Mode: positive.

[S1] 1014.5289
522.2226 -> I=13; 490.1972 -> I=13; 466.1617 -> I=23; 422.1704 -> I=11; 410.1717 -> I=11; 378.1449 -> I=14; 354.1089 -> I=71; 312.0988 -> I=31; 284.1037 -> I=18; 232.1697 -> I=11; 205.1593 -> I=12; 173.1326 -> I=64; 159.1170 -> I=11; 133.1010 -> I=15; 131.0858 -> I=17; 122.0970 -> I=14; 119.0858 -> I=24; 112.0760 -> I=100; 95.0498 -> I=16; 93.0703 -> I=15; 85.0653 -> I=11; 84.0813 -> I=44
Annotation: Tentative composition C51H76N5O16+. This ion alone may not settle the call. Estimated probability 0.71. tR 6.2 min.
Peak formulas, by exact mass: m/z 84.0813 C5H10N+ | m/z 85.0653 C5H9O+ | m/z 93.0703 C7H9+ | m/z 95.0498 C6H7O+ | m/z 112.0760 C6H10NO+ | m/z 119.0858 C9H11+ | m/z 122.0970 C8H12N+ | m/z 131.0858 C10H11+ | m/z 133.1010 C10H13+ | m/z 159.1170 C12H15+ | m/z 173.1326 C13H17+ | m/z 205.1593 C14H21O+ | m/z 232.1697 C15H22NO+ | m/z 284.1037 C15H14N3O3+ | m/z 312.0988 C16H14N3O4+ | m/z 354.1089 C18H16N3O5+ | m/z 378.1449 C21H20N3O4+ | m/z 410.1717 C22H24N3O5+ | m/z 422.1704 C23H24N3O5+ | m/z 490.1972 C27H28N3O6+

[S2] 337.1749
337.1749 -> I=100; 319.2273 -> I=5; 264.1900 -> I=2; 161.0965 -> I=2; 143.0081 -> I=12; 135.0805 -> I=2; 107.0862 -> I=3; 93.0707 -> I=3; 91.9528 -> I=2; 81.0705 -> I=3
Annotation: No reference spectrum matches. No confident formula. Fragments with one fitting formula: 107.0862 C8H11+, 93.0707 C7H9+, 81.0705 C6H9+. tR 6.0 min.

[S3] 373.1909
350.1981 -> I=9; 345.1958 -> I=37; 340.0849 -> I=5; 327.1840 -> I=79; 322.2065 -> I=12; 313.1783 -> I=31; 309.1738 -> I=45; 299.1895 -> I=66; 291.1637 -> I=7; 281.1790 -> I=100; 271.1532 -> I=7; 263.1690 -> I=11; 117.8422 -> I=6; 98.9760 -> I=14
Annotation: Likely calcium adduct ion: CaC17H33O6+. Estimated probability 0.61. tR 5.8 min.

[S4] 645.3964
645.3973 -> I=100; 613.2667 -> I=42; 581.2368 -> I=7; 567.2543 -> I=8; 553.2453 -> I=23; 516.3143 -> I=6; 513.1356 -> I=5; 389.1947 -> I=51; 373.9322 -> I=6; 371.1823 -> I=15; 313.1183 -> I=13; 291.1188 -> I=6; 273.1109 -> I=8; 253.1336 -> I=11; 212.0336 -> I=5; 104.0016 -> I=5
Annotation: Tentative composition C35H58NaO9+. This ion alone may not settle the call. tR 6.1 min.

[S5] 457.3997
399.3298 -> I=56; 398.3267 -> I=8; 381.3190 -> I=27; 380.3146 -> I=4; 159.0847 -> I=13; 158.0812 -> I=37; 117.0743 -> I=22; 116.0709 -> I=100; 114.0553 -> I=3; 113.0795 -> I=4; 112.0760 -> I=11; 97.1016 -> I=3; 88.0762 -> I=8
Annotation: The ion is C26H53N2O4+. A better scan would help confirm this. Estimated probability 0.97. tR 5.0 min.
Peak formulas, by exact mass: m/z 88.0762 C4H10NO+ | m/z 112.0760 C6H10NO+ | m/z 116.0709 C5H10NO2+ | m/z 158.0812 C7H12NO3+ | m/z 398.3267 C23H44NO4+ (loss of C3H9N)

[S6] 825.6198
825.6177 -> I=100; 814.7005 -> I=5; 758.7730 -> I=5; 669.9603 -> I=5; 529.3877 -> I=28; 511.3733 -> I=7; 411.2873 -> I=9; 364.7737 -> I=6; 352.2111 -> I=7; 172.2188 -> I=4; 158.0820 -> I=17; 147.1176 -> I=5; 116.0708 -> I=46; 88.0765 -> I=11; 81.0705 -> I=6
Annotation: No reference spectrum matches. No confident formula. Fragments with one fitting formula: 158.0820 C7H12NO3+, 147.1176 C11H15+, 116.0708 C5H10NO2+, 88.0765 C4H10NO+, 81.0705 C6H9+. tR 5.0 min.

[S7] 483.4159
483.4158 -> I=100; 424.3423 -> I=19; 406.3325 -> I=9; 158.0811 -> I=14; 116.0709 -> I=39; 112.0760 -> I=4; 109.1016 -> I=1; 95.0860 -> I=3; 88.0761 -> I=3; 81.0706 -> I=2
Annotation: Tentative composition C28H55N2O4+. Likely class: Carboxylic acids and derivatives. Estimated probability 0.70. tR 5.1 min.
Peak formulas, by exact mass: m/z 81.0706 C6H9+ | m/z 88.0761 C4H10NO+ | m/z 95.0860 C7H11+ | m/z 112.0760 C6H10NO+ | m/z 116.0709 C5H10NO2+ | m/z 158.0811 C7H12NO3+ | m/z 406.3325 C25H44NO3+ (loss of C3H11NO) | m/z 424.3423 C25H46NO4+ (loss of C3H9N) | m/z 483.4158 C28H55N2O4+ precursor

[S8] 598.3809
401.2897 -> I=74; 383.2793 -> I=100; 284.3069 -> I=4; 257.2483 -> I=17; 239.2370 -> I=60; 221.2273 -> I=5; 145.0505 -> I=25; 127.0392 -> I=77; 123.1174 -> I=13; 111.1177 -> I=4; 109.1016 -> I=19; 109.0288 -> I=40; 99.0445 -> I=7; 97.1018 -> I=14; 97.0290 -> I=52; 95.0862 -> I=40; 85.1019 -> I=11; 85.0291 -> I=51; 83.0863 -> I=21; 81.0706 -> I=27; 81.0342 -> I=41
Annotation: Likely formula C28H52O12 ([M+NH4]+, ion C28H56NO12+). Estimated probability 0.96. tR 5.9 min.
Peak formulas, by exact mass: m/z 81.0342 C5H5O+ | m/z 81.0706 C6H9+ | m/z 83.0863 C6H11+ | m/z 85.0291 C4H5O2+ | m/z 85.1019 C6H13+ | m/z 95.0862 C7H11+ | m/z 97.0290 C5H5O2+ | m/z 97.1018 C7H13+ | m/z 99.0445 C5H7O2+ | m/z 109.0288 C6H5O2+ | m/z 109.1016 C8H13+ | m/z 111.1177 C8H15+ | m/z 123.1174 C9H15+ | m/z 127.0392 C6H7O3+ | m/z 145.0505 C6H9O4+ | m/z 221.2273 C16H29+ | m/z 239.2370 C16H31O+ | m/z 257.2483 C16H33O2+ | m/z 401.2897 C22H41O6+

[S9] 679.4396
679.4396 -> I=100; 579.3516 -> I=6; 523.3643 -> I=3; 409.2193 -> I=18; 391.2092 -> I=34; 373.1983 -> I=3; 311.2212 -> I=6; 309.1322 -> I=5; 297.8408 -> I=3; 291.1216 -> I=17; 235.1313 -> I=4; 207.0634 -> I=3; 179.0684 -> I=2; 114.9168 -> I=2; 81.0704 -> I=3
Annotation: Likely formula C36H64O10 ([M+Na]+, ion C36H64NaO10+). Estimated probability 0.90. tR 5.8 min.
Peak formulas, by exact mass: m/z 81.0704 C6H9+ | m/z 179.0684 C8H12NaO3+ | m/z 207.0634 C9H12NaO4+ | m/z 235.1313 C12H20NaO3+ | m/z 291.1216 C14H20NaO5+ | m/z 309.1322 C14H22NaO6+ | m/z 373.1983 C20H30NaO5+ | m/z 391.2092 C20H32NaO6+ | m/z 409.2193 C20H34NaO7+ | m/z 579.3516 C30H52NaO9+ | m/z 679.4396 C36H64NaO10+ precursor

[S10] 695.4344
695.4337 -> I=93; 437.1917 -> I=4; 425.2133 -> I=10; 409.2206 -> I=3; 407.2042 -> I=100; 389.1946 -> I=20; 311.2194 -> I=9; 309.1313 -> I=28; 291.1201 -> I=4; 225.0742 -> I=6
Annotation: [M+K]+ of C33H68O12; a weak lead is PPG (11), CC(O)COC(C)COC(C)COC(C)COC(C)COC(C)COC(C)COC(C)COC(C)COC(C)COC(C)CO or something close to it. This ion alone may not settle the call. Estimated probability 0.50. tR 5.3 min.
Peak formulas, by exact mass: m/z 291.1201 C11H24KO6+ | m/z 389.1946 C17H34KO7+ | m/z 407.2042 C17H36KO8+ | m/z 695.4337 C33H68KO12+ precursor

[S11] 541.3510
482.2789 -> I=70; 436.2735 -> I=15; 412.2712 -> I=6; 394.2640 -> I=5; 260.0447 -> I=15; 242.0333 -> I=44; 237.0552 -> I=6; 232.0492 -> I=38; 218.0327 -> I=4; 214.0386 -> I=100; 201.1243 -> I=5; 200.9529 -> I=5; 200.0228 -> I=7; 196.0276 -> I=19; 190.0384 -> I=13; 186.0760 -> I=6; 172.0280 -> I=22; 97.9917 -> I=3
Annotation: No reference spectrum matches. Formula candidates: C25H53N2O8S+ (score 0.62, explains 90%). Top candidate: [M+NH4]+ of C25H49NO8S. Under C25H53N2O8S+: peaks explained: 482.2789 C22H44NO8S+, 436.2735 C21H42NO6S+, 412.2712 C22H38NO6+, 394.2640 C19H40NO5S+, 260.0447 C6H14NO8S+, 242.0333 C6H12NO7S+, 232.0492 C5H14NO7S+, 214.0386 C5H12NO6S+, 201.1243 C9H17N2O3+, 200.0228 C4H10NO6S+, 196.0276 C5H10NO5S+, 186.0760 C8H12NO4+, 172.0280 C3H10NO5S+. Losses from the precursor: C3H9N to 482.2789. tR 5.0 min.

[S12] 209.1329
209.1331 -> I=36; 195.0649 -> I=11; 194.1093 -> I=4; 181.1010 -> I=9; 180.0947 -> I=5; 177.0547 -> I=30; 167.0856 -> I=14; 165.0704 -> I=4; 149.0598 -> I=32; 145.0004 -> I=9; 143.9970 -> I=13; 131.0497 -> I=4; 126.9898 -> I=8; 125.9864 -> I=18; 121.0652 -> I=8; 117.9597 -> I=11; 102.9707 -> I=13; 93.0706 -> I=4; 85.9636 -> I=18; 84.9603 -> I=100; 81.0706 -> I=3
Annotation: Likely calcium adduct ion: CaC10H21N2+. Estimated probability 0.58. tR 5.4 min.

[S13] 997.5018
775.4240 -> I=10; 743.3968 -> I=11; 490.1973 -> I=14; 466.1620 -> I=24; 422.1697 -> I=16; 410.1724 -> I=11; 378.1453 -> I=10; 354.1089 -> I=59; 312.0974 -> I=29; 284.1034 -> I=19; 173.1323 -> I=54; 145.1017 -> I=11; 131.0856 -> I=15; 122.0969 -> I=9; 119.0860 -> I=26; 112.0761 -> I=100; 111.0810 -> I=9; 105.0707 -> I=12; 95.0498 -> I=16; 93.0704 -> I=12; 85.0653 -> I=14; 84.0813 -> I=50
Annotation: [M+H]+ of C51H72N4O16; a weak lead is Mycalolide C, COC(C)C(=O)OC(CCC(C)C(CC1OC(=O)CC(O)CC=CC(=O)C(C)C(OC)c2coc(n2)-c2coc(n2)-c2coc(n2)C=CCC(OC)C1C)OC)C(C)C(OC(C)=O)C(C)C=CN(C)C=O or something close to it. Estimated probability 0.50. tR 6.2 min.
Ranked candidates for C51H72N4O16 [M+H]+: Mycalolide C, COC(C)C(=O)OC(CCC(C)C(CC1OC(=O)CC(O)CC=CC(=O)C(C)C(OC)c2coc(n2)-c2coc(n2)-c2coc(n2)C=CCC(OC)C1C)OC)C(C)C(OC(C)=O)C(C)C=CN(C)C=O: 0.40 | not listed: 0.60
Peak formulas, by exact mass: m/z 84.0813 C5H10N+ | m/z 85.0653 C5H9O+ | m/z 93.0704 C7H9+ | m/z 95.0498 C6H7O+ | m/z 105.0707 C8H9+ | m/z 111.0810 C7H11O+ | m/z 112.0761 C6H10NO+ | m/z 119.0860 C9H11+ | m/z 122.0969 C8H12N+ | m/z 131.0856 C10H11+ | m/z 145.1017 C11H13+ | m/z 173.1323 C13H17+ | m/z 284.1034 C15H14N3O3+ | m/z 312.0974 C16H14N3O4+ | m/z 354.1089 C18H16N3O5+ | m/z 378.1453 C21H20N3O4+ | m/z 410.1724 C22H24N3O5+ | m/z 490.1973 C27H28N3O6+

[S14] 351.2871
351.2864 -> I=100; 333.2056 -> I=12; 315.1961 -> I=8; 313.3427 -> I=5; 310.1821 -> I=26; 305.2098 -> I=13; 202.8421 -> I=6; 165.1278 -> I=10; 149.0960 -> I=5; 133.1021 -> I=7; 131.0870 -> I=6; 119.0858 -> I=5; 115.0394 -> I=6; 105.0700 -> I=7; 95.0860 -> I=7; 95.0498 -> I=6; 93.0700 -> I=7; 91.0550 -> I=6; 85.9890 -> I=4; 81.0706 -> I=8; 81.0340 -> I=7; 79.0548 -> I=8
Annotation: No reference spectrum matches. No confident formula. Fragments with one fitting formula: 133.1021 C10H13+, 119.0858 C9H11+, 115.0394 C5H7O3+, 105.0700 C8H9+, 95.0860 C7H11+, 95.0498 C6H7O+, 93.0700 C7H9+, 91.0550 C7H7+, 81.0706 C6H9+, 81.0340 C5H5O+, 79.0548 C6H7+. tR 5.4 min.

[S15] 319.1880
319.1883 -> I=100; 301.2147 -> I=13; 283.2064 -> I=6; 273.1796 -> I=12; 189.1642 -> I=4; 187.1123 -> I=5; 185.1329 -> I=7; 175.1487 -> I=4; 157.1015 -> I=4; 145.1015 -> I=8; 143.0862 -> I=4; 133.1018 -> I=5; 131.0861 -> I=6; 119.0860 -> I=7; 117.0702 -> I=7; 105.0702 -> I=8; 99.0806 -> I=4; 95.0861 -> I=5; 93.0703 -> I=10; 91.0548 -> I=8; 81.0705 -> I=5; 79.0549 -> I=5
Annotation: Tentative composition C17H28NaO4+. Estimated probability 0.53. tR 5.4 min.
Peak formulas, by exact mass: m/z 79.0549 C6H7+ | m/z 81.0705 C6H9+ | m/z 91.0548 C7H7+ | m/z 93.0703 C7H9+ | m/z 95.0861 C7H11+ | m/z 99.0806 C6H11O+ | m/z 105.0702 C8H9+ | m/z 117.0702 C9H9+ | m/z 119.0860 C9H11+ | m/z 131.0861 C10H11+ | m/z 133.1018 C10H13+ | m/z 143.0862 C11H11+ | m/z 145.1015 C11H13+ | m/z 157.1015 C12H13+ | m/z 175.1487 C13H19+ | m/z 185.1329 C14H17+ | m/z 189.1642 C14H21+ | m/z 319.1883 C17H28NaO4+ precursor

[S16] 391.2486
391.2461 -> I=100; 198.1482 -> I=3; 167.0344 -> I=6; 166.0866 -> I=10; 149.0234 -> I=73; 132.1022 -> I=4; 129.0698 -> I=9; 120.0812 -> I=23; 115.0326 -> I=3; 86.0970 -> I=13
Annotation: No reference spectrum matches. No confident formula. Fragments with one fitting formula: 132.1022 C6H14NO2+, 129.0698 C10H9+, 120.0812 C8H10N+, 86.0970 C5H12N+. tR 5.2 min.

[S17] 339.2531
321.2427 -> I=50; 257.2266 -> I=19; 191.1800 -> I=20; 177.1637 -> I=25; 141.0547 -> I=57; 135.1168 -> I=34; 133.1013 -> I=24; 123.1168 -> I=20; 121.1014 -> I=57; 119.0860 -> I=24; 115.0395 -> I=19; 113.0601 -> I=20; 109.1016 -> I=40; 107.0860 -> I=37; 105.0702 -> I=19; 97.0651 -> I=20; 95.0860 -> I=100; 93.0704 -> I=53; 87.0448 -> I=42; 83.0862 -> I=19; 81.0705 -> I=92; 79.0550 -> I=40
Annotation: Likely formula C20H34O4 ([M+H]+, ion C20H35O4+). Estimated probability 0.82. tR 6.1 min.
Peak formulas, by exact mass: m/z 79.0550 C6H7+ | m/z 81.0705 C6H9+ | m/z 83.0862 C6H11+ | m/z 87.0448 C4H7O2+ | m/z 93.0704 C7H9+ | m/z 95.0860 C7H11+ | m/z 97.0651 C6H9O+ | m/z 105.0702 C8H9+ | m/z 107.0860 C8H11+ | m/z 109.1016 C8H13+ | m/z 113.0601 C6H9O2+ | m/z 115.0395 C5H7O3+ | m/z 119.0860 C9H11+ | m/z 121.1014 C9H13+ | m/z 123.1168 C9H15+ | m/z 133.1013 C10H13+ | m/z 135.1168 C10H15+ | m/z 141.0547 C7H9O3+ | m/z 177.1637 C13H21+ | m/z 191.1800 C14H23+ | m/z 257.2266 C19H29+ (loss of CH6O4) | m/z 321.2427 C20H33O3+ (loss of H2O)

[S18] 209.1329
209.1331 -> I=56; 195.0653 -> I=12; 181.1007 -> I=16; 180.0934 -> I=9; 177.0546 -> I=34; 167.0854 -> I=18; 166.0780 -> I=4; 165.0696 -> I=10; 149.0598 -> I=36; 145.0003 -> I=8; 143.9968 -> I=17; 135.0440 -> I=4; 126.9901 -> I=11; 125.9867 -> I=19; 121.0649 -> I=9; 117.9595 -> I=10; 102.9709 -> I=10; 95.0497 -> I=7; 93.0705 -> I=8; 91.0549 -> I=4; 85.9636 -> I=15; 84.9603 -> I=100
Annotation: Likely calcium adduct ion: CaC10H21N2+. Estimated probability 0.50. tR 5.1 min.

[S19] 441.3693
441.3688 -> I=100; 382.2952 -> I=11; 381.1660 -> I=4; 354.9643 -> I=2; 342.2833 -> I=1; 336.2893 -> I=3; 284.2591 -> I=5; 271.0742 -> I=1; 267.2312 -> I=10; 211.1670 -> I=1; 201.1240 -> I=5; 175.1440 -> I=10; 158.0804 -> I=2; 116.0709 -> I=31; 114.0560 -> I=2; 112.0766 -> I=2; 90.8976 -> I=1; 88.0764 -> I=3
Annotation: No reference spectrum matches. No confident formula. Fragments with one fitting formula: 116.0709 C5H10NO2+, 114.0560 C5H8NO2+, 112.0766 C6H10NO+, 88.0764 C4H10NO+. tR 4.9 min.

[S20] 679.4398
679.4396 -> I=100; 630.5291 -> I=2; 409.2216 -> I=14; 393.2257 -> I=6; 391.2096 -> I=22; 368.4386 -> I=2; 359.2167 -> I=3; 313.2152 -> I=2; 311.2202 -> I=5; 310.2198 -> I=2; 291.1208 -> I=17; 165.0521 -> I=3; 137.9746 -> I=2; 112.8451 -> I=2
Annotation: Likely formula C36H64O10 ([M+Na]+, ion C36H64NaO10+). Estimated probability 0.90. tR 6.2 min.
Peak formulas, by exact mass: m/z 165.0521 C7H10NaO3+ | m/z 291.1208 C14H20NaO5+ | m/z 311.2202 C16H32NaO4+ | m/z 313.2152 C19H30NaO2+ | m/z 391.2096 C20H32NaO6+ | m/z 393.2257 C20H34NaO6+ | m/z 679.4396 C36H64NaO10+ precursor

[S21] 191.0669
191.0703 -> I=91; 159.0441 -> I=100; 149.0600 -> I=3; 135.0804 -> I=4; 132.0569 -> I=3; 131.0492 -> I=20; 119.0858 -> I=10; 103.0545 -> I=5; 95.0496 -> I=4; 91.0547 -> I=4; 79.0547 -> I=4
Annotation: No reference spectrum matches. No confident formula. Fragments with one fitting formula: 119.0858 C9H11+. tR 5.0 min.

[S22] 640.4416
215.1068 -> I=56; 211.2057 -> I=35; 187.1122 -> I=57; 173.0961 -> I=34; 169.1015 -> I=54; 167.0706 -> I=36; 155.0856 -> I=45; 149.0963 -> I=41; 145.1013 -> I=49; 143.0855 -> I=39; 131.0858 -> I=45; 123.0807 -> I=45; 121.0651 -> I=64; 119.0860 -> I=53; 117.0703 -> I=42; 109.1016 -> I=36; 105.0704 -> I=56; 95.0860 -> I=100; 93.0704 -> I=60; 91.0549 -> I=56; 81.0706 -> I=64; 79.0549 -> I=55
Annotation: Likely formula C35H58O9 ([M+NH4]+, ion C35H62NO9+). Estimated probability 0.76. tR 6.1 min.
Peak formulas, by exact mass: m/z 79.0549 C6H7+ | m/z 81.0706 C6H9+ | m/z 91.0549 C7H7+ | m/z 93.0704 C7H9+ | m/z 95.0860 C7H11+ | m/z 105.0704 C8H9+ | m/z 109.1016 C8H13+ | m/z 117.0703 C9H9+ | m/z 119.0860 C9H11+ | m/z 121.0651 C8H9O+ | m/z 123.0807 C8H11O+ | m/z 131.0858 C10H11+ | m/z 143.0855 C11H11+ | m/z 145.1013 C11H13+ | m/z 149.0963 C10H13O+ | m/z 155.0856 C12H11+ | m/z 167.0706 C9H11O3+ | m/z 169.1015 C13H13+ | m/z 173.0961 C12H13O+ | m/z 187.1122 C13H15O+ | m/z 211.2057 C14H27O+ | m/z 215.1068 C14H15O2+

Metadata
Species: Stachytarpheta cayennensis
Instrument: Q Exactive
This injection: method: C18 reverse phase, positive mode, Q Exactive; extract: methanol-water (4:1); material: plant; latitude and longitude as deposited: 21.64 N, 158.07 W
Study: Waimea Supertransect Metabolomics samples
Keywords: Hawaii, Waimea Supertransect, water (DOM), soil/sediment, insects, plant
